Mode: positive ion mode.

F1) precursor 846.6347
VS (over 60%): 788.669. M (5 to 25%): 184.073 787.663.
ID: Ion formula probably C48H90NNaO7P+. This ion alone may not settle the call. Some main peaks are unassigned, so the spectrum may be mixed. Retention time: 465 s.

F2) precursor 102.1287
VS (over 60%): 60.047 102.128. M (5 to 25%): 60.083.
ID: Ion formula probably C6H16N+. Retention time: 466 s.

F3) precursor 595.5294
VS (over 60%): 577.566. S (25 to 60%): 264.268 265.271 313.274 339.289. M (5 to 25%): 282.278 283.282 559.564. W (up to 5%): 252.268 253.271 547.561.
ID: Ion formula probably C37H71O5+. Some main peaks are unassigned, so the spectrum may be mixed. Retention time: 477 s.

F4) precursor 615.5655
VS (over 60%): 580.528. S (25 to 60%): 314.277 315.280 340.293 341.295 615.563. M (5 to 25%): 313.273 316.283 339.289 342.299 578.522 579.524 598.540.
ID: Losses from the precursor: NH3 to 598.540, H2O + NH3 to 580.528. Retention time: 477 s.

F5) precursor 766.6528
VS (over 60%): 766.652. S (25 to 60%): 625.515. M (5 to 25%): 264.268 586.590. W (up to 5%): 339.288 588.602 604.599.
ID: Ion formula probably C46H88NO7+. Retention time: 477 s.

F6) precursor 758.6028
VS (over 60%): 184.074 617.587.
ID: Ion formula probably C43H85NO7P+. Class: Glycerophospholipids. Confidence 0.83. Retention time: 479 s.
Annotated peaks: 184.074 C5H15NO4P+; 617.587 C41H77O3+ (loss of C2H8NO4P)

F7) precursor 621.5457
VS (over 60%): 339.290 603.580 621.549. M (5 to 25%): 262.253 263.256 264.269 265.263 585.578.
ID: Ion formula probably C39H73O5+. Some main peaks are unassigned, so the spectrum may be mixed. Retention time: 483 s.

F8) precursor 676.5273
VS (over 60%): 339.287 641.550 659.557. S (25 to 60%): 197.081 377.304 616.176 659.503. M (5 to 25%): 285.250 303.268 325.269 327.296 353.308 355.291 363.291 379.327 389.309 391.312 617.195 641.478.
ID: Composition C39H75KNO5+; not identified further. This ion alone may not settle the call. Retention time: 486 s.

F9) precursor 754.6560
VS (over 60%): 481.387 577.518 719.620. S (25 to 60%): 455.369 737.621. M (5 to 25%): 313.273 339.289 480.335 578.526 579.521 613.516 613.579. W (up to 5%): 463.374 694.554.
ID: Losses from the precursor: H2O + NH3 to 719.620. Formula candidates: C45H88NO7+ (score 0.59, explains 79%). The first would be C45H87NO7 as [M+H]+. Assuming C45H88NO7+: fragments: 719.620 C45H83O6+, 613.579 C38H77O5+, 577.518 C37H69O4+, 481.387 C29H53O5+, 455.369 C27H51O5+, 339.289 C21H39O3+, 313.273 C19H37O3+. Retention time: 487 s.

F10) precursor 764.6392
VS (over 60%): 764.634. S (25 to 60%): 491.372 623.502. M (5 to 25%): 465.354 467.371 493.386 575.501 603.535. W (up to 5%): 102.129 184.073 282.280 385.270 465.319 549.478 577.515 579.529 663.449 747.612.
ID: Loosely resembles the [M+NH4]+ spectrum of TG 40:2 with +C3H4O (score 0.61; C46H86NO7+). Retention time: 489 s.

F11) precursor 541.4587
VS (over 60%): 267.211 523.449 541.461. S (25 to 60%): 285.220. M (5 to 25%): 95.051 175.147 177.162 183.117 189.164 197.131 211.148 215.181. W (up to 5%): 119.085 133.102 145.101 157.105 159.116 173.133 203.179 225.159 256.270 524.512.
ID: Ion formula probably C36H61O3+. Confidence 0.54. Retention time: 491 s.
Annotated peaks: 119.085 C9H11+; 133.102 C10H13+; 145.101 C11H13+; 159.116 C12H15+; 173.133 C13H17+; 175.147 C13H19+; 183.117 C14H15+; 189.164 C14H21+; 203.179 C15H23+; 211.148 C16H19+; 215.181 C16H23+; 267.211 C20H27+; 285.220 C20H29O+; 523.449 C36H59O2+ (loss of H2O); 541.461 precursor

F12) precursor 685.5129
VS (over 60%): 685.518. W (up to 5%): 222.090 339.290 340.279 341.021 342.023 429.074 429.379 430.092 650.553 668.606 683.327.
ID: Composition C41H74KO5+; not identified further. This ion alone may not settle the call. Retention time: 492 s.

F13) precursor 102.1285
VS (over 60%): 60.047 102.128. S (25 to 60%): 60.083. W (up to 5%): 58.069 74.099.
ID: Ion formula probably C6H16N+. Retention time: 493 s.

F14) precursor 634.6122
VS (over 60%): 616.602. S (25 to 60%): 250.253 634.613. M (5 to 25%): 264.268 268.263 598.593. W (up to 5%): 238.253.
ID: Likely formula C41H79NO3 ([M+H]+, ion C41H80NO3+). Class: Sphingolipids. Confidence 0.99. Retention time: 494 s.
Annotated peaks: 238.253 C16H32N+; 250.253 C17H32N+; 264.268 C18H34N+; 268.263 C17H34NO+; 598.593 C41H76NO+ (loss of 2 H2O); 616.602 C41H78NO2+ (loss of H2O); 634.613 precursor

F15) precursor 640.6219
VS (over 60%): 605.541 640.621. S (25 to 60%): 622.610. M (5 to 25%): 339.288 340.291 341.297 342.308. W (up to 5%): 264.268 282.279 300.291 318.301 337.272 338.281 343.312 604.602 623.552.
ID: Composition C40H82NO4+; not identified further. Retention time: 494 s.

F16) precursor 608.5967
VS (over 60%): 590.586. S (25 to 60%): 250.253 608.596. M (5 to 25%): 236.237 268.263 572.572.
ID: Tentatively the lipid Cer 39:1;O2 (C39H77NO3, [M+H]+). Confidence 0.60. Retention time: 496 s.
Annotated peaks: 236.237 C16H30N+; 250.253 C17H32N+; 268.263 C17H34NO+; 572.572 C39H74NO+ (loss of 2 H2O); 590.586 C39H76NO2+ (loss of H2O); 608.596 precursor

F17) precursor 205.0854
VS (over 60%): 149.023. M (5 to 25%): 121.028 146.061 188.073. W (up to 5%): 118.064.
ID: [M+H-H2O]+ of C12H14O4; a weak lead is Monobutyl phthalate, CCCCOC(=O)c1ccccc1C(=O)O or something close to it. Class: Benzene and substituted derivatives. Confidence 0.63. Retention time: 498 s.
Candidates for C12H14O4 [M+H-H2O]+, with the chance of each: Monobutyl phthalate, CCCCOC(=O)c1ccccc1C(=O)O: 0.36; none of these: 0.64
Annotated peaks: 121.028 C7H5O2+ (loss of C5H8O); 149.023 C8H5O3+ (loss of C4H8)

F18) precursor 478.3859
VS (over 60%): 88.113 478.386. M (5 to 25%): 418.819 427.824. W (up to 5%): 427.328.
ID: Ion formula probably C29H52NO4+. This scan alone may not settle the call. Confidence 0.80. Retention time: 506 s.
Annotated peaks: 88.113 C5H14N+; 478.386 precursor

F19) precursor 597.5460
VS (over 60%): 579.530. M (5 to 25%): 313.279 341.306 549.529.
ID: Ion formula probably C37H73O5+. Retention time: 506 s.
Annotated peaks: 341.306 C21H41O3+; 579.530 C37H71O4+ (loss of H2O)

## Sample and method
Source: Mus musculus
Study design: Untargeted lipidomics compares hepatic lipid profiles of wild type and knockout mice fed a high fat diet for 10 weeks. Each sample pooled liver tissue from three mice of the same group.
Method: QTOF positive mode
Medium: high fat diet for 10 weeks
Material: liver
Genotype: knockout
Title: Metabolomics Workbench ST000683 - GNPS - Untargeted Lipidomics for hepatic lipid profile wild type versus knockout
Tags: Metabolomics Workbench, ST000683, MS analysis
Accession: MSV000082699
